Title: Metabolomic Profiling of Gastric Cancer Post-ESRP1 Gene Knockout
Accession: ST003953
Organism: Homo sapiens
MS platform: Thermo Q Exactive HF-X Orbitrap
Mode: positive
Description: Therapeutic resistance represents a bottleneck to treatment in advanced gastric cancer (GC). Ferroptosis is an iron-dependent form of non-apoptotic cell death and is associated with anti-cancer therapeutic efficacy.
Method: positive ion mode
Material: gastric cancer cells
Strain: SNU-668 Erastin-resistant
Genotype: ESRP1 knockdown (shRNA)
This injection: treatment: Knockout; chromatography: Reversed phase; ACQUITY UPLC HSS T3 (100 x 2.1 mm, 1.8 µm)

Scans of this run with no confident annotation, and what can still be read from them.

add_spectrum(title="S1", z="1+", energy=40, selected_ion_mz=414.3053, rt_sec=450, peaks=[(57.071, 3), (59.050, 23, "C3H7O+"), (71.073, 3), (86.097, 10), (87.044, 5, "C4H7O2+"), (89.060, 74, "C4H9O2+"), (91.055, 7, "C7H7+"), (93.973, 3), (119.086, 100, "C9H11+"), (129.093, 4), (147.101, 37, "C7H15O3+"), (165.089, 10), (167.103, 3), (177.088, 14), (181.119, 5), (205.143, 16, "C10H21O4+"), (216.771, 5), (249.932, 4), (297.205, 7), (332.220, 4), (350.231, 12), (397.280, 11, "C19H41O8+ (loss of NH3)")])
Assignment: C19H44NO8+; most likely C19H40O8 as [M+NH4]+. No structure assigned. (p = 0.75)

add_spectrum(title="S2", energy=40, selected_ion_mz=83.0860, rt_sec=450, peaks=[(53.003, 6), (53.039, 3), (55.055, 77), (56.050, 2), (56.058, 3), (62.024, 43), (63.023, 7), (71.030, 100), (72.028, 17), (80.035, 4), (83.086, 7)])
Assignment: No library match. Formula: undetermined. Neutral losses: C2H4 to 55.055. Fragments with one fitting formula: 55.055 C4H7+. The spectrum may be mixed.

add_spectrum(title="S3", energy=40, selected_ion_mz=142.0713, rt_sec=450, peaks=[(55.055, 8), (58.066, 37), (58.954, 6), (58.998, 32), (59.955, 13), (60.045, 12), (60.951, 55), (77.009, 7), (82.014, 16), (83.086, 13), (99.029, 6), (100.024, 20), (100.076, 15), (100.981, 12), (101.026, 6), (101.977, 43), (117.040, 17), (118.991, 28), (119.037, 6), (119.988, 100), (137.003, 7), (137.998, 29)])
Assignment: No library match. Formula: undetermined. Neutral losses: C3H6 to 100.024.

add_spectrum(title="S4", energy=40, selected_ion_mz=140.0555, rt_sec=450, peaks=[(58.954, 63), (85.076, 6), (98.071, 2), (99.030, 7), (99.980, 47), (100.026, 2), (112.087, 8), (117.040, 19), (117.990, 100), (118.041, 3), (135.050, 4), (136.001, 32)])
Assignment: Probably not a sample metabolite as such: magnesium adduct ion, MgC5H10NO2+. (p = 0.67)

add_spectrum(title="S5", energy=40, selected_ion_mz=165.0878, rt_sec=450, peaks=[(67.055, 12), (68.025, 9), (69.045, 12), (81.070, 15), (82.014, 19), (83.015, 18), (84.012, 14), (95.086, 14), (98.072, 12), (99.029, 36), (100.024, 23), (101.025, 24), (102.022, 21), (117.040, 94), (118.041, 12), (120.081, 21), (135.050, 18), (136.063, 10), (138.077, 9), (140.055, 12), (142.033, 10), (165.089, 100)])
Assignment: Probably not a sample metabolite as such: magnesium adduct ion, MgC7H13N2O+. (p = 0.73)

add_spectrum(title="S6", energy=40, selected_ion_mz=116.1435, rt_sec=451, peaks=[(70.066, 12), (72.081, 2), (74.097, 100, "C4H12N+ (loss of C3H6)"), (75.100, 4), (116.143, 80, "C7H18N+ precursor")])
Assignment: C7H18N+; most likely C7H17N as [M+H]+. No structure assigned. Likely class: Organonitrogen compounds. (p = 0.89).
Candidates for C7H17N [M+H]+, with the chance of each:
Butylisopropylamine, CCCCNC(C)C, p=17%
methanidyl(dipropyl)azanium, [CH2-][NH+](CCC)CCC, p=3%
something else, p=80%

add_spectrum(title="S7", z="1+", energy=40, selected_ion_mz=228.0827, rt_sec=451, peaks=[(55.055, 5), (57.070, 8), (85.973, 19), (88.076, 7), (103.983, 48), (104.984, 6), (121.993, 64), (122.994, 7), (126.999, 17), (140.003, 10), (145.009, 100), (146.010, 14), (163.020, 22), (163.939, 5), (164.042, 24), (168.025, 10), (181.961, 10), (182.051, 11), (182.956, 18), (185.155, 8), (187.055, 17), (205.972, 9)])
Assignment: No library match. Formula: undetermined. Fragments with one fitting formula: 88.076 C4H10NO+, 55.055 C4H7+.

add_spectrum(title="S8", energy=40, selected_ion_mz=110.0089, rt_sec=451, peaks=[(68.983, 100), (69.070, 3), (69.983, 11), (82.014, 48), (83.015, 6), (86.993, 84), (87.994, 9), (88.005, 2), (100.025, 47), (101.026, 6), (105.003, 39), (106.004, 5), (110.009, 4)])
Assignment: Probably not a sample metabolite as such: magnesium adduct ion, MgC3H4NO2+. (p = 0.88)
